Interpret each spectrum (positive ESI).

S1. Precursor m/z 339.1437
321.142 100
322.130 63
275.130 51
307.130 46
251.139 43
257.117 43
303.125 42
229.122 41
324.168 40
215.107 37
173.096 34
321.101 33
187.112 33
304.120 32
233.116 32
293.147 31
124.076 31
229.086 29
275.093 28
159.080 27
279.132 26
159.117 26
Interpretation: Neutral losses: CH2O2 + H2O to 275.130, C6H12O6 to 159.080. Fragments with one fitting formula: 159.117 C12H15+, 124.076 C7H10NO+. Elutes at 3.8 min.

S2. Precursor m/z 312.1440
312.146 100 C15H22NO6+ precursor
266.140 18 C14H20NO4+ loss of CH2O2
294.099 15
295.128 11
248.129 10 C14H18NO3+ loss of CH2O2 + H2O
248.090 8
245.065 7
97.029 7 C5H5O2+
294.137 6
220.133 6 C13H18NO2+ loss of C2H4O4
99.044 6 C5H7O2+
139.039 6 C7H7O3+ loss of C8H15NO3
127.039 5 C6H7O3+ loss of C9H15NO3
85.029 5 C4H5O2+
161.096 5 C11H13O+ loss of C4H9NO5
194.103 5 C7H16NO5+ loss of C8H6O
295.094 5
87.044 4 C4H7O2+
252.123 4 C13H18NO4+ loss of C2H4O2
294.170 4
126.055 4 C6H8NO2+ loss of C9H14O4
111.044 4 C6H7O2+
Interpretation: [M+H]+ of C15H21NO6; a weak lead is Domoic acid, CC(=CC=CC(C)C(=O)O)C1CNC(C(=O)O)C1CC(=O)O or something close to it. Confidence 0.58. Elutes at 1.1 min.
Candidates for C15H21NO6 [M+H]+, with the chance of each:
- 0.34 Domoic acid, CC(=CC=CC(C)C(=O)O)C1CNC(C(=O)O)C1CC(=O)O
- 0.66 other

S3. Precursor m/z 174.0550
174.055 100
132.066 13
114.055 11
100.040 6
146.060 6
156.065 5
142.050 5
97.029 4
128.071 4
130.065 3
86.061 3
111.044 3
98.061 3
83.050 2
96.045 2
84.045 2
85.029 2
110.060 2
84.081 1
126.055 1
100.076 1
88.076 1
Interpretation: Likely formula C10H7NO2 ([M+H]+, ion C10H8NO2+). Elutes at 1.0 min.

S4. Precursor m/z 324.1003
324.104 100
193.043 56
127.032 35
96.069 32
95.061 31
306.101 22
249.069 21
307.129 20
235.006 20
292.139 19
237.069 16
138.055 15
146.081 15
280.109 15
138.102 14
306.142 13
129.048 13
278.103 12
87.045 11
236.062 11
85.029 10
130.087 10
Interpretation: Neutral losses: C2H5NO2 to 249.069. Fragments with one fitting formula: 146.081 C6H12NO3+, 130.087 C6H12NO2+, 95.061 C5H7N2+, 87.045 C4H7O2+, 85.029 C4H5O2+. Elutes at 1.2 min.

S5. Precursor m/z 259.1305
259.131 100 C14H20NaO3+ precursor
199.112 12 C14H15O+ loss of H5NaO2
171.117 11 C13H15+ loss of CH5NaO3
241.121 11 C14H18NaO2+ loss of H2O
241.085 11
213.128 10
205.122 10 C13H17O2+ loss of CH3NaO
157.101 9 C12H13+ loss of C2H7NaO3
185.132 8 C14H17+ loss of H3NaO3
199.075 8
145.101 8 C11H13+ loss of C3H7NaO3
159.117 7 C12H15+ loss of C2H5NaO3
217.122 7 C14H17O2+ loss of H3NaO
119.086 7 C9H11+ loss of C5H9NaO3
107.086 6 C8H11+ loss of C6H9NaO3
143.086 6 C11H11+ loss of C3H9NaO3
185.096 6
93.070 6 C7H9+ loss of C7H11NaO3
149.097 6 C10H13O+ loss of C4H7NaO2
231.138 5
121.101 5 C9H13+ loss of C5H7NaO3
187.111 5 C13H15O+ loss of CH5NaO2
Interpretation: Ion formula probably C14H20NaO3+. Confidence 0.63. Elutes at 7.8 min.

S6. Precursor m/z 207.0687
145.050 100 C6H9O4+ loss of C2H6S
87.008 36 C3H3O3+ loss of C5H12OS
97.029 8 C5H5O2+ loss of C3H10O2S
85.029 6 C4H5O2+ loss of C4H10O2S
111.044 6 C6H7O2+ loss of C2H8O2S
87.045 6 C4H7O2+ loss of C4H8O2S
105.019 5 C3H5O4+ loss of C5H10S
75.045 4 C3H7O2+ loss of C5H8O2S
103.040 4 C4H7O3+ loss of C4H8OS
189.103 4
83.050 4
99.045 4
171.085 4
81.034 4
175.116 3
127.039 3
163.087 3
119.086 2
112.048 2
129.074 2
163.123 2
147.081 2
Interpretation: Likely formula C8H15O4S ([M]+, ion C8H15O4S+). Confidence 0.71. Elutes at 0.7 min.

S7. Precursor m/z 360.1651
325.092 100
325.129 98 C16H21O7+ loss of H2O + NH3
307.118 89 C16H19O6+ loss of 2 H2O + NH3
98.061 85
297.098 71 C14H17O7+ loss of C2H9NO
279.087 71 C14H15O6+ loss of C2H11NO2
307.081 66
279.123 63 C15H19O5+ loss of CH7NO3
261.113 62 C15H17O4+ loss of CH9NO4
111.044 53 C6H7O2+
343.102 52
158.081 45 C7H12NO3+
261.076 44 C14H13O5+ loss of C2H13NO3
80.050 42
129.055 41 C6H9O3+
83.050 39 C5H7O+
289.108 37 C16H17O5+ loss of H9NO3
251.091 35 C13H15O5+ loss of C3H11NO3
233.117 34 C14H17O3+ loss of C2H9NO5
233.081 31 C13H13O4+ loss of C3H13NO4
205.086 30
243.102 29 C15H15O3+ loss of CH11NO5
Interpretation: The ion is C16H26NO8+. Confidence 1.00. Elutes at 3.1 min.

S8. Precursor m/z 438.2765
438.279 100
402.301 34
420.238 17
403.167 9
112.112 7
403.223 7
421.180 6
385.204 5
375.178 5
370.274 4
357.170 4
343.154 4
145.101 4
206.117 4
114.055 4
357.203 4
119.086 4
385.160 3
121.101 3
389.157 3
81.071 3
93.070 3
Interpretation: Neutral losses: HCl to 402.301. Fragments with one fitting formula: 145.101 C11H13+, 121.101 C9H13+, 119.086 C9H11+, 114.055 C5H8NO2+, 112.112 C7H14N+, 93.070 C7H9+, 81.071 C6H9+. Elutes at 7.6 min.

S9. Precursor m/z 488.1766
453.138 100
435.123 93
407.134 85 C20H23O9+ loss of CH7NO3
389.121 84
417.110 58
371.110 43
343.118 37 C19H19O6+ loss of C2H11NO6
361.129 37 C19H21O7+ loss of C2H9NO5
393.119 34 C19H21O9+ loss of C2H9NO3
95.049 32 C6H7O+
329.102 32 C18H17O6+ loss of C3H13NO6
315.123 32 C18H19O5+ loss of C3H11NO7
425.148 31
347.112 27
417.160 27
325.107 27 C19H17O5+ loss of C2H13NO7
301.107 27
299.127 26
375.107 26 C19H19O8+ loss of C2H11NO4
273.112 25 C16H17O4+
399.106 25
213.091 25 C14H13O2+
Interpretation: Likely formula C21H26O12 ([M+NH4]+, ion C21H30NO12+). Confidence 0.93. Elutes at 3.5 min.

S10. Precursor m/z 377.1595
377.159 100 C20H25O7+ precursor
359.233 85
331.154 42 C19H23O5+ loss of CH2O2
359.149 41 C20H23O6+ loss of H2O
313.144 29 C19H21O4+ loss of CH2O2 + H2O
327.207 26
359.187 21
341.175 18
285.149 18 C18H21O3+ loss of C2H4O4
271.133 17 C17H19O3+ loss of C3H6O4
107.086 17 C8H11+
119.086 17 C9H11+
105.070 17 C8H9+
313.180 16
295.133 15 C19H19O3+ loss of CH6O4
135.081 15 C9H11O+
243.138 14 C16H19O2+ loss of C4H6O5
171.117 14 C13H15+
267.138 14 C18H19O2+ loss of C2H6O5
341.138 14
159.117 14 C12H15+
157.101 14 C12H13+
Interpretation: The ion is C20H25O7+. Confidence 1.00. Elutes at 6.4 min.

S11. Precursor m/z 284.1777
248.201 100 C16H26NO+ loss of HCl
284.177 63 C16H27ClNO+ precursor
190.159 14 C13H20N+ loss of C3H7ClO
267.159 6
93.070 6 C7H9+ loss of C9H18ClNO
162.128 5 C11H16N+ loss of C5H11ClO
249.149 4
84.081 4
267.123 2
221.117 2
125.096 2
191.167 2
249.112 2
107.086 2
230.190 2
150.128 2
119.086 2
110.097 2
91.055 2
147.117 2
164.143 2
133.101 2
Interpretation: Likely formula C16H26ClNO ([M+H]+, ion C16H27ClNO+). Confidence 0.83. Elutes at 6.4 min.
Candidates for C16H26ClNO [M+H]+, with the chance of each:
- 0.18 2-[(1-chloro-2-adamantyl)methyl]-3-methylmorpholine, CC1NCCOC1CC1C2CC3CC(C2)CC1(Cl)C3
- 0.09 N-[2-(1-adamantyl)ethyl]-4-chlorobutanamide, O=C(CCCCl)NCCC12CC3CC(CC(C3)C1)C2
- 0.07 2-[(3-chloro-1-adamantyl)methyl]-3-methylmorpholine, CC1NCCOC1CC12CC3CC(CC(Cl)(C3)C1)C2
- 0.04 CC1C(=O)CCN2C3CCC(Cl)CC3C(C)C(C)C12
- 0.04 CC1C(C)C2CC(=O)CC(C)N2C2CCC(Cl)CC12
- 0.58 other

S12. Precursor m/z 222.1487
222.148 100 C13H20NO2+ precursor
105.070 26 C8H9+ loss of C5H11NO2
204.102 7
204.139 5 C13H18NO+ loss of H2O
204.065 4
176.104 3
176.070 2
178.086 2 C10H12NO2+ loss of C3H8
178.122 2 C11H16NO+ loss of C2H4O
162.091 2 C10H12NO+ loss of C3H8O
194.080 2
120.081 1 C8H10N+ loss of C5H10O2
148.075 1
194.117 1
162.054 1
204.084 1
159.064 1
111.044 1 C6H7O2+ loss of C7H13N
95.049 1 C6H7O+ loss of C7H13NO
150.092 1 C9H12NO+ loss of C4H8O
160.112 1
91.055 1
Interpretation: Ion formula probably C13H20NO2+. The call may need more than this one scan. Confidence 0.76. Elutes at 1.4 min.

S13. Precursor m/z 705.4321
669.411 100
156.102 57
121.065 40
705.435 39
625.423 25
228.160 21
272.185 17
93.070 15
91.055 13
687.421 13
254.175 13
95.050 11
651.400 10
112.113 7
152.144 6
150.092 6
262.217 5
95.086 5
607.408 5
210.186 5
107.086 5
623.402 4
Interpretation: Tentative formulas, best first: C38H61N2O10+, score 0.81. Top candidate: [M+H]+ of C38H60N2O10. Under C38H61N2O10+: fragment formulas: 687.421 C38H59N2O9+, 669.411 C38H57N2O8+, 625.423 C37H57N2O6+, 262.217 C17H28NO+, 228.160 C12H22NO3+, 210.186 C13H24NO+, 156.102 C8H14NO2+, 152.144 C10H18N+, 150.092 C9H12NO+, 121.065 C8H9O+, 112.113 C7H14N+, 107.086 C8H11+, 95.086 C7H11+, 95.050 C6H7O+, 93.070 C7H9+, 91.055 C7H7+. Elutes at 6.6 min.

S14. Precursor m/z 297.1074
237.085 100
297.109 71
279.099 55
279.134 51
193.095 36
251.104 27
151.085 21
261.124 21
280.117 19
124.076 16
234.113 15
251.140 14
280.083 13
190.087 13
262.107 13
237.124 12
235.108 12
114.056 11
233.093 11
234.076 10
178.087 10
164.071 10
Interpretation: Ion formula probably C13H17N2O6+. The call may need more than this one scan. Elutes at 1.6 min.

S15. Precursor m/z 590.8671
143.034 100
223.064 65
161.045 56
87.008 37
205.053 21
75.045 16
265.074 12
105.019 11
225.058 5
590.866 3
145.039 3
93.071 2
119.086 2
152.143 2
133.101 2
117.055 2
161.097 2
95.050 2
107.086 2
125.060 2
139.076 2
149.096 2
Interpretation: Fragments with one fitting formula: 105.019 C3H5O4+, 87.008 C3H3O3+, 75.045 C3H7O2+. Elutes at 7.7 min.

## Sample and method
Source given for the study: environmental samples
Acquired on: Q Exactive
Study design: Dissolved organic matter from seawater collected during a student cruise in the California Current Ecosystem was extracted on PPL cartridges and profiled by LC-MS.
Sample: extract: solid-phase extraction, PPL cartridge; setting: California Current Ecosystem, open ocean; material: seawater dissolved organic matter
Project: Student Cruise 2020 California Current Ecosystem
